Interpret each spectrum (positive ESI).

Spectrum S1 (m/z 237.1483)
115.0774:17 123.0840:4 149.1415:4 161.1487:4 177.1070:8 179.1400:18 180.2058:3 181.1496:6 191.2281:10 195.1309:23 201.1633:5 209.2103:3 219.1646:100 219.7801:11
Ion formula C14H21O3+; adduct and structure open. A better scan would help confirm this. Some main peaks are unassigned, so the spectrum may be mixed. Eluted at 7.1 min.

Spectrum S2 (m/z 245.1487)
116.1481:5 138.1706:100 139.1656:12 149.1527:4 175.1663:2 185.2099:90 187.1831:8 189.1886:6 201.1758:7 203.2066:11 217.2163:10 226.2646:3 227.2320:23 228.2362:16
Tentative composition C11H21N2O4+. A better scan would help confirm this. Some main peaks are unassigned, so the spectrum may be mixed. Eluted at 7.1 min.

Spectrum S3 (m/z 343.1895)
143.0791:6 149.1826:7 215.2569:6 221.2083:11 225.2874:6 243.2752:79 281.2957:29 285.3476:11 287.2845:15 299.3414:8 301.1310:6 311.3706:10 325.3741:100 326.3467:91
Tentative composition C14H32O7P+. A better scan would help confirm this. Some main peaks are unassigned, so the spectrum may be mixed. Eluted at 7.2 min.

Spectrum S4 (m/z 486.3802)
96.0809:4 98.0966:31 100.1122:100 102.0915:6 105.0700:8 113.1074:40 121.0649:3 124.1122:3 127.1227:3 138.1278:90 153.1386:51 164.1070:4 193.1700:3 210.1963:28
Small ions: 153.1386 C9H17N2+, 138.1278 C9H16N+, 113.1074 C6H13N2+, 105.0700 C8H9+, 100.1122 C6H14N+, 98.0966 C6H12N+. Eluted at 7.2 min.

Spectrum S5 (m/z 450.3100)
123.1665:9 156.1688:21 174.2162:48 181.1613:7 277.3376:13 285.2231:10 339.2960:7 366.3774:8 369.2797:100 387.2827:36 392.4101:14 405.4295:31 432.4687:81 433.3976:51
Tentative composition C28H40N3O2+. Some main peaks are unassigned, so the spectrum may be mixed. Eluted at 7.2 min.

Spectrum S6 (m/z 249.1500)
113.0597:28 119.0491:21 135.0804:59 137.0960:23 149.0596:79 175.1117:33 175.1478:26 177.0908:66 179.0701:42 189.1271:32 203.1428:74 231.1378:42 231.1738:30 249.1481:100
Ion C15H21O3+, likely [M+H]+ of C15H20O3; structure open. Eluted at 7.2 min.
Peak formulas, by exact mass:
- 249.1481 C15H21O3+ (precursor)
- 231.1378 C15H19O2+
- 203.1428 C14H19O+
- 189.1271 C13H17O+
- 179.0701 C10H11O3+
- 177.0908 C11H13O2+
- 175.1478 C13H19+
- 175.1117 C12H15O+
- 149.0596 C9H9O2+
- 137.0960 C9H13O+
- 135.0804 C9H11O+
- 119.0491 C8H7O+
- 113.0597 C6H9O2+

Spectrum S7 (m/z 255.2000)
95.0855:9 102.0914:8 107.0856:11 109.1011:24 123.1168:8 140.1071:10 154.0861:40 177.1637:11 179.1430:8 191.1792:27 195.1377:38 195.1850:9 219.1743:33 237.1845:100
Unknown. Eluted at 7.3 min.

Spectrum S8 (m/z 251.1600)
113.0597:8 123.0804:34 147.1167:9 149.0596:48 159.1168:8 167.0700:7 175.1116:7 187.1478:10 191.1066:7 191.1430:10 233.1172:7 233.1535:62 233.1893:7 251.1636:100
No confident match or formula. Eluted at 7.3 min.

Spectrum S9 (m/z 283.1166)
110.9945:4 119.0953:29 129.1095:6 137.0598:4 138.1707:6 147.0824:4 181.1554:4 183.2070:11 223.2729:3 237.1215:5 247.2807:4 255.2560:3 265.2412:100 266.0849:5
Ion formula C14H19O6+; adduct and structure open. A better scan would help confirm this. Some main peaks are unassigned, so the spectrum may be mixed. Eluted at 7.4 min.

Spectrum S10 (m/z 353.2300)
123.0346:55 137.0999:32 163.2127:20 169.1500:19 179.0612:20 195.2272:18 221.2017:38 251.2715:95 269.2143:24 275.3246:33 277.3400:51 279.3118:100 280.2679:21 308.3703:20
Tentative composition C20H33O5+. A better scan would help confirm this. Some main peaks are unassigned, so the spectrum may be mixed. Eluted at 7.4 min.

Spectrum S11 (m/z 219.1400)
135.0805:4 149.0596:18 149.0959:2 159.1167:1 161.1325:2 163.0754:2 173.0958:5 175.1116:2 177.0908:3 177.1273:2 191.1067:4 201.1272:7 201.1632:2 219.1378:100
Ion C14H19O2+, likely [M+H]+ of C14H18O2; structure open. Eluted at 7.4 min.
Peak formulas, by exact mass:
- 219.1378 C14H19O2+ (precursor)
- 201.1272 C14H17O+
- 191.1067 C12H15O2+
- 177.1273 C12H17O+
- 177.0908 C11H13O2+
- 175.1116 C12H15O+
- 173.0958 C12H13O+
- 163.0754 C10H11O2+
- 161.1325 C12H17+
- 159.1167 C12H15+
- 149.0959 C10H13O+
- 149.0596 C9H9O2+
- 135.0805 C9H11O+

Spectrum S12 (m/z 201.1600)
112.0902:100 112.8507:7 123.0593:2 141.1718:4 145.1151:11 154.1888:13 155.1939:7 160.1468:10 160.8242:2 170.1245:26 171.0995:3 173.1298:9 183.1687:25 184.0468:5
Tentative composition C10H21N2O2+. A better scan would help confirm this. Some main peaks are unassigned, so the spectrum may be mixed. Eluted at 7.5 min.

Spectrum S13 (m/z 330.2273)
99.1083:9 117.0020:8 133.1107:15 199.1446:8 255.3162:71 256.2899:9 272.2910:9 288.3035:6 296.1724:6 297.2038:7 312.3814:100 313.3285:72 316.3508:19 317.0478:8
Ion formula C17H32NO5+; adduct and structure open. A better scan would help confirm this. Some main peaks are unassigned, so the spectrum may be mixed. Eluted at 7.6 min.

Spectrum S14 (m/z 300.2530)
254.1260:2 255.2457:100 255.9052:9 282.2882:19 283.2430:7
Tentative composition C17H34NO3+. Some main peaks are unassigned, so the spectrum may be mixed. Eluted at 7.6 min.

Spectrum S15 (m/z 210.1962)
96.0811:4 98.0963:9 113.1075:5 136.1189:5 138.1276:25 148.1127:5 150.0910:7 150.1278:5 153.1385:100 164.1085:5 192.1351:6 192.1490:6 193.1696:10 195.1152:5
Tentative composition C12H24N3+. Eluted at 7.6 min.
Candidates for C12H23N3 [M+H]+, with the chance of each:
- CC12CN3CC(C)(CN(C1)C3(C)C)C2N (0.05)
- CC(C)C12CN3CN(CC(C)(C3)C1N)C2 (0.04)
- CCCC12CN3CN(CC(C)(C3)C1N)C2 (0.03)
- none of these (0.88)
Peak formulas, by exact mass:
- 193.1696 C12H21N2+
- 153.1385 C9H17N2+
- 150.1278 C10H16N+
- 138.1276 C9H16N+
- 113.1075 C6H13N2+
- 98.0963 C6H12N+
- 96.0811 C6H10N+

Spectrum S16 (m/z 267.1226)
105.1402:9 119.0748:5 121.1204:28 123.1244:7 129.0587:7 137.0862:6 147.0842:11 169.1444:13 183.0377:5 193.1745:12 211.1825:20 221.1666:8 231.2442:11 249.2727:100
Tentative composition C14H19O5+. A better scan would help confirm this. Some main peaks are unassigned, so the spectrum may be mixed. Eluted at 7.6 min.

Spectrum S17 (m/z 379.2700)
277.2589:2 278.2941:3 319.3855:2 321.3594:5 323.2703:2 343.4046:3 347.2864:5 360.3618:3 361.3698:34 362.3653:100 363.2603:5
Tentative composition C20H35N4O3+. A better scan would help confirm this. Some main peaks are unassigned, so the spectrum may be mixed. Eluted at 7.6 min.

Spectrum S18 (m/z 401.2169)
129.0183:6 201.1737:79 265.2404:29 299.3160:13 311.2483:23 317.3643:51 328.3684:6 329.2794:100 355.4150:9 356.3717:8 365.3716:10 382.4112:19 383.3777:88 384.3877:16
Ion formula C20H33O8+; adduct and structure open. A better scan would help confirm this. Some main peaks are unassigned, so the spectrum may be mixed. Eluted at 7.8 min.

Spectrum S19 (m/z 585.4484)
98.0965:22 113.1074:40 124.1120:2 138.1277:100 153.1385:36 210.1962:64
Small ions: 153.1385 C9H17N2+, 138.1277 C9H16N+, 113.1074 C6H13N2+, 98.0965 C6H12N+. Eluted at 7.9 min.

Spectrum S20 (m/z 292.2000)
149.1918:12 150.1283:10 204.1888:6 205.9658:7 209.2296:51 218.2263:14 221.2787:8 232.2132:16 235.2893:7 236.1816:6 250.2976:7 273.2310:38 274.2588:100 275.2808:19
Ion formula C16H26N3O2+; adduct and structure open. A better scan would help confirm this. Eluted at 7.9 min.

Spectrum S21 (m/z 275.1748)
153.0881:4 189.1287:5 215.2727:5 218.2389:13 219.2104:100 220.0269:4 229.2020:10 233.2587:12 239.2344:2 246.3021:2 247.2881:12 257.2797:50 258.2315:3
Ion formula C16H23N2O2+; adduct and structure open. Another ion of the same compound would help confirm this. Eluted at 7.9 min.

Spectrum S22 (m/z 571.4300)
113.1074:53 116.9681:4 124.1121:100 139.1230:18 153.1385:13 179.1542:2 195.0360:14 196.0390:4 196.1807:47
Candidate ion formulas, none certain: C31H59N2O7+, score 0.30. Small ions: 153.1385 C9H17N2+, 139.1230 C8H15N2+, 124.1121 C8H14N+, 113.1074 C6H13N2+. Eluted at 8.1 min.

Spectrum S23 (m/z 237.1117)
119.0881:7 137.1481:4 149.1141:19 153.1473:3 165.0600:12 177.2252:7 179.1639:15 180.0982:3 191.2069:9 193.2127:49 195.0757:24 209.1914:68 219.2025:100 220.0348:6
Ion formula C13H17O4+; adduct and structure open. A better scan would help confirm this. Some main peaks are unassigned, so the spectrum may be mixed. Eluted at 8.2 min.

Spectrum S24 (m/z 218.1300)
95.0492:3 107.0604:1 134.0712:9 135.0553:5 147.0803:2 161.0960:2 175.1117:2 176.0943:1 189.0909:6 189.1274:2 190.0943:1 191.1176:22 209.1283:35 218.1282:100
Tentative composition C12H16N3O+. Eluted at 8.6 min.

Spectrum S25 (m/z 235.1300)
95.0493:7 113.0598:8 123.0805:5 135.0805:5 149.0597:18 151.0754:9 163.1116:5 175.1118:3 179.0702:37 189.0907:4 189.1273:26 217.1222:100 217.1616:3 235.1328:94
Ion C14H19O3+, likely [M+H]+ of C14H18O3; structure open. Eluted at 8.6 min.
Peak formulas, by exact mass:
- 235.1328 C14H19O3+ (precursor)
- 217.1222 C14H17O2+
- 189.1273 C13H17O+
- 179.0702 C10H11O3+
- 163.1116 C11H15O+
- 151.0754 C9H11O2+
- 149.0597 C9H9O2+
- 135.0805 C9H11O+
- 123.0805 C8H11O+
- 113.0598 C6H9O2+
- 95.0493 C6H7O+

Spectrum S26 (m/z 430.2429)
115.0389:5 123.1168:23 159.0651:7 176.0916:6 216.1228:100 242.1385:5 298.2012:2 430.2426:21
[M+H]+ of C21H35NO8, probably COC(=O)CCC(=O)OCCN1C(C)(C)CC(OC(=O)CCC(=O)OC)CC1(C)C. Class: Carboxylic acids and derivatives. Eluted at 8.7 min.
Candidates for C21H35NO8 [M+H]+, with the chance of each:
- COC(=O)CCC(=O)OCCN1C(C)(C)CC(OC(=O)CCC(=O)OC)CC1(C)C (0.77)
- none of these (0.23)
Peak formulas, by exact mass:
- 430.2426 C21H36NO8+ (precursor)
- 242.1385 C12H20NO4+
- 216.1228 C10H18NO4+
- 176.0916 C7H14NO4+
- 159.0651 C7H11O4+
- 123.1168 C9H15+
- 115.0389 C5H7O3+

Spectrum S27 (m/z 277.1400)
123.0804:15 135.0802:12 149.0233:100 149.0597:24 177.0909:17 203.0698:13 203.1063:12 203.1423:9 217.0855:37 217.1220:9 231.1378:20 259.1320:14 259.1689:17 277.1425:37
Ion C16H21O4+, likely [M+H]+ of C16H20O4; structure open. Eluted at 8.8 min.
Peak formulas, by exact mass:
- 277.1425 C16H21O4+ (precursor)
- 259.1320 C16H19O3+
- 231.1378 C15H19O2+
- 217.1220 C14H17O2+
- 217.0855 C13H13O3+
- 203.1423 C14H19O+
- 203.1063 C13H15O2+
- 203.0698 C12H11O3+
- 177.0909 C11H13O2+
- 149.0597 C9H9O2+
- 149.0233 C8H5O3+
- 135.0802 C9H11O+
- 123.0804 C8H11O+

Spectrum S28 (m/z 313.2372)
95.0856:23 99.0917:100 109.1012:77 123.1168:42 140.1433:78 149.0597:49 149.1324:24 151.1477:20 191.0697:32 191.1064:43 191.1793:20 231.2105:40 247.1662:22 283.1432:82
Tentative composition C18H33O4+. This spectrum alone may not be enough to confirm it. Eluted at 8.8 min.
Peak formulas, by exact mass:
- 231.2105 C17H27+
- 191.1793 C14H23+
- 151.1477 C11H19+
- 149.1324 C11H17+
- 149.0597 C9H9O2+
- 123.1168 C9H15+
- 109.1012 C8H13+
- 95.0856 C7H11+

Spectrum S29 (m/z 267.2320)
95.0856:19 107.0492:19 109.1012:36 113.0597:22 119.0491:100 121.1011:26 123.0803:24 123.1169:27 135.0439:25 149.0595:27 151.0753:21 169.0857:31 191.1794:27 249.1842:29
Ion C17H31O2+, likely [M+H]+ of C17H30O2; structure open. Eluted at 8.8 min.
Peak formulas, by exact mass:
- 191.1794 C14H23+
- 123.1169 C9H15+
- 123.0803 C8H11O+
- 121.1011 C9H13+
- 113.0597 C6H9O2+
- 109.1012 C8H13+
- 107.0492 C7H7O+
- 95.0856 C7H11+

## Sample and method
Organism or sample type: Homo sapiens
Mass spectrometer: LTQ Orbitrap Velos
Preparation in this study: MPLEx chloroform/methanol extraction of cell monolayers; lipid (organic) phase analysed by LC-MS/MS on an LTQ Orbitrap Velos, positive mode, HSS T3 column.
Time: 24 h
Treatment: icMERS-CoV infection
Material: primary human airway epithelial cells
Method: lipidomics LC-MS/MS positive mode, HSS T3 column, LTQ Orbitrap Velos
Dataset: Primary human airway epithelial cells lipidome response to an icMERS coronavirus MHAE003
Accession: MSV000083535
